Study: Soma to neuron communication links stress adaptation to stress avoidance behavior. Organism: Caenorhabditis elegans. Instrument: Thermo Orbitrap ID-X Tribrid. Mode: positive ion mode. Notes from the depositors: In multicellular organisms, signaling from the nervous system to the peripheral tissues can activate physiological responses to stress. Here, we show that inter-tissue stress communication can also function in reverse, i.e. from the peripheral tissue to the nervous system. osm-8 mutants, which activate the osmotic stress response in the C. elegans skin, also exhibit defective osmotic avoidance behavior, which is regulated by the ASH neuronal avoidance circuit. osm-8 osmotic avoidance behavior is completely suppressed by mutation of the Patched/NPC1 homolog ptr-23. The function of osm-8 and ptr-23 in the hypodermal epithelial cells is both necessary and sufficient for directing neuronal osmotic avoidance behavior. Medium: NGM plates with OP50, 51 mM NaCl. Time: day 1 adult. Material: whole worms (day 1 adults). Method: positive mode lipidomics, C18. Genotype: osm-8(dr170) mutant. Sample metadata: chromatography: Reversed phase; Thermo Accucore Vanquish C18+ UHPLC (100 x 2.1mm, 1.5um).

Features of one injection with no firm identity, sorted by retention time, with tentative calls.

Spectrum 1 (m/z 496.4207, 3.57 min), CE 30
above 50% of base peak at m/z 89.060	133.086.
15-50% at m/z 59.060	88.112	109.101 [C8H13+]	137.096 [C9H13O+]	146.128	177.111	184.074	283.175 [C12H27O7+]	329.027.
Ion formula probably C26H58NO7+. The spectrum may be mixed.

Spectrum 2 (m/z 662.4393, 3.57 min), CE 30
above 50% of base peak at m/z 184.073 [C5H15NO4P+].
Probably PS O-28:2, C34H64NO9P, as [M+H]+. The spectrum may be mixed.

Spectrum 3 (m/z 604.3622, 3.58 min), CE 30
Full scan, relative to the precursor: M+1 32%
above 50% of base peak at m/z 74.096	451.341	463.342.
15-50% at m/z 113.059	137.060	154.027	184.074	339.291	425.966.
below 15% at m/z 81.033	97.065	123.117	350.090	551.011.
Precursor loses C2H8NO4P to 463.342. Fragments with one fitting formula: 113.059 C6H9O2+, 97.065 C6H9O+, 74.096 C4H12N+.

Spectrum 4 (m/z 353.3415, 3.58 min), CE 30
above 50% of base peak at m/z 69.070 [C5H9+]	95.086 [C7H11+]	97.101 [C7H13+]	109.101 [C8H13+]	111.117 [C8H15+]	123.117 [C9H15+]	137.133 [C10H17+]	336.296.
15-50% at m/z 83.085 [C6H11+]	123.080 [C8H11O+]	145.081	149.132 [C11H17+]	151.149	214.202	230.052	247.918	310.358.
Ion formula C23H45O2+; adduct and structure open. This scan alone may not settle the call. The spectrum may be mixed.

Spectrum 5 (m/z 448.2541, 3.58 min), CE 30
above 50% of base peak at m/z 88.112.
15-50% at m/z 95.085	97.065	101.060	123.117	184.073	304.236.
Fragments with one fitting formula: 97.065 C6H9O+, 95.085 C7H11+, 88.112 C5H14N+. The spectrum may be mixed.

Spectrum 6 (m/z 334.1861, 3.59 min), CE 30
above 50% of base peak at m/z 71.086 [C5H11+]	97.065 [C6H9O+]	101.060 [C5H9O2+]	113.060 [C6H9O2+].
15-50% at m/z 59.049 [C3H7O+]	69.070 [C5H9+]	98.987	99.044 [C5H7O2+]	115.075 [C6H11O2+]	280.107.
Ion formula probably C15H28NO7+. This scan alone may not settle the call. The spectrum may be mixed.

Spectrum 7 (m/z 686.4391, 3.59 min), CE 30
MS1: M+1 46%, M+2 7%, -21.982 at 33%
above 50% of base peak at m/z 184.073 [C5H15NO4P+].
below 15% at m/z 686.436 [C36H65NO9P+ (precursor)].
Probably PS O-30:4, C36H64NO9P, as [M+H]+.

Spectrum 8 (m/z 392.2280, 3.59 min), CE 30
above 50% of base peak at m/z 88.112 [C5H14N+]	97.065 [C6H9O+]	99.044 [C5H7O2+]	113.059 [C6H9O2+]	149.023 [C8H5O3+].
15-50% at m/z 157.867	279.086	379.296.
Ion formula probably C18H34NO8+. The spectrum may be mixed.

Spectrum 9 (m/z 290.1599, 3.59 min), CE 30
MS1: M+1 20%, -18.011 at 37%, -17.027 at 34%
above 50% of base peak at m/z 169.086 [C9H13O3+].
15-50% at m/z 57.070 [C4H9+]	83.118	89.060 [C4H9O2+]	95.087	131.071 [C6H11O3+]	141.855	156.959	170.124	227.127 [C12H19O4+]	277.193.
Ion formula C13H24NO6+; adduct and structure open. This scan alone may not settle the call.

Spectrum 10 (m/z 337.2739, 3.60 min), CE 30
above 50% of base peak at m/z 95.086 [C7H11+]	109.101 [C8H13+]	171.146	337.272 [C21H37O3+ (precursor)].
15-50% at m/z 121.101 [C9H13+]	227.929.
Ion formula probably C21H37O3+. May be an in-source fragment. The spectrum may be mixed.

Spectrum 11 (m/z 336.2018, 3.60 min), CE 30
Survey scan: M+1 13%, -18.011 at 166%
above 50% of base peak at m/z 83.086 [C6H11+]	97.065 [C6H9O+]	123.081 [C8H11O+].
Ion C15H30NO7+, likely [M+NH4]+ of C15H26O7; structure open. This scan alone may not settle the call.

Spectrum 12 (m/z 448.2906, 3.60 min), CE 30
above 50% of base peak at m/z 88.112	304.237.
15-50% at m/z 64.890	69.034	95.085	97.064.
Fragments with one fitting formula: 97.064 C6H9O+, 95.085 C7H11+, 88.112 C5H14N+, 69.034 C4H5O+. The spectrum may be mixed.

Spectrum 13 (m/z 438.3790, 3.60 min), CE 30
above 50% of base peak at m/z 88.112	89.060	133.086	239.149 [C10H23O6+].
15-50% at m/z 60.064.
Ion formula probably C23H52NO6+. The spectrum may be mixed.

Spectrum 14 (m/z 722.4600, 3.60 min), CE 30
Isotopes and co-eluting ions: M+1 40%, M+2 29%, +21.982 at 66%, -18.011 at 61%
above 50% of base peak at m/z 184.073 [C5H15NO4P+].
Tentatively the lipid PC 28:2;O3 (C36H68NO11P, [M+H]+).

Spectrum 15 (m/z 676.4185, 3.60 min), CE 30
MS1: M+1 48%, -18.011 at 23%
above 50% of base peak at m/z 184.073 [C5H15NO4P+].
below 15% at m/z 676.410 [C34H63NO10P+ (precursor)].
Probably PC 26:3;O2, C34H62NO10P, as [M+H]+.

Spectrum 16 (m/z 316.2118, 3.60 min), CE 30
above 50% of base peak at m/z 102.091 [C5H12NO+]	111.044 [C6H7O2+]	316.213 [C16H30NO5+ (precursor)].
15-50% at m/z 88.112 [C5H14N+]	272.900.
Ion formula probably C16H30NO5+. The spectrum may be mixed.

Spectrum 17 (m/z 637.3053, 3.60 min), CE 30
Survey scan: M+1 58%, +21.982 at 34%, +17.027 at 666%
above 50% of base peak at m/z 581.243 [C29H43O8P2+].
15-50% at m/z 184.073 [C9H12O4+•]	337.023 [C11H15O8P2+]	393.087 [C15H23O8P2+]	525.180 [C25H35O8P2+]	637.304 [C33H51O8P2+ (precursor)].
below 15% at m/z 469.119	582.246.
Ion formula probably C33H51O8P2+.
Candidates for C33H50O8P2 [M+H]+, with the chance of each: CC(C)(C)c1ccc(OP2(=O)OCC3(CO2)COP(=O)(Oc2ccc(C(C)(C)C)cc2C(C)(C)C)OC3)c(C(C)(C)C)c1, p=0.47; none of these, p=0.53

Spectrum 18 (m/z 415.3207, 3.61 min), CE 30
above 50% of base peak at m/z 119.085 [C9H11+].
15-50% at m/z 109.100 [C8H13+].
below 15% at m/z 55.901	131.148.
Ion formula probably C27H43O3+. The spectrum may be mixed.
Candidates, with the chance of each: Variecoacetal A, C=C(C)C1CCC2(C)CCC3(C)CC4C(C)CC5(OC)OC(OC)C(=CCC3C12)C45 as [M+H]+, p=0.09; CCCCC=CC#CC#CCCCCCCCCCCCCC1CC(=O)OC1CO as [M+H]+, p=0.04; CCCCCCC(C)(C)c1cc(O)c2c(c1)OC(C)(CCCO)C1CCC(CO)CC21 as [M+H-H2O]+, p=0.03; none of these, p=0.84

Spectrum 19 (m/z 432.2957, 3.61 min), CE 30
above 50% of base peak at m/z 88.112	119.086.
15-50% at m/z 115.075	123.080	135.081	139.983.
Fragments with one fitting formula: 123.080 C8H11O+, 119.086 C9H11+, 115.075 C6H11O2+, 88.112 C5H14N+. The spectrum may be mixed.

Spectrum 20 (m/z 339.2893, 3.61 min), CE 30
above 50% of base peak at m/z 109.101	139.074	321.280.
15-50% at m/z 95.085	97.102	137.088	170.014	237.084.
Ion formula C21H39O3+; adduct and structure open. May be an in-source fragment. The spectrum may be mixed.

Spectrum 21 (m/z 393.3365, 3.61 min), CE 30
above 50% of base peak at m/z 69.070 [C5H9+]	123.117 [C9H15+]	165.217	305.251	375.326 [C25H43O2+].
Ion formula probably C25H45O3+. This scan alone may not settle the call. The spectrum may be mixed.
Candidates for C25H44O3 [M+H]+, with the chance of each: 4-hydroxy-3-icos-11-ynyl-5-methyloxolan-2-one, CCCCCCCCC#CCCCCCCCCCCC1C(=O)OC(C)C1O, p=0.11; 15-(3-methyl-5-pentylfuran-2-yl)pentadecanoic acid, CCCCCc1cc(C)c(CCCCCCCCCCCCCCC(=O)O)o1, p=0.04; none of these, p=0.85

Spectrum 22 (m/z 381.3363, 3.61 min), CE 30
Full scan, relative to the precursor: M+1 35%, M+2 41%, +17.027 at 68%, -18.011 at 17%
above 50% of base peak at m/z 95.085 [C7H11+]	109.101 [C8H13+]	151.147 [C11H19+]	363.325 [C24H43O2+].
15-50% at m/z 57.906	123.117 [C9H15+]	144.909	262.788	296.261.
Tentatively the lipid FA 24:2;O (C24H44O3, [M+H]+).
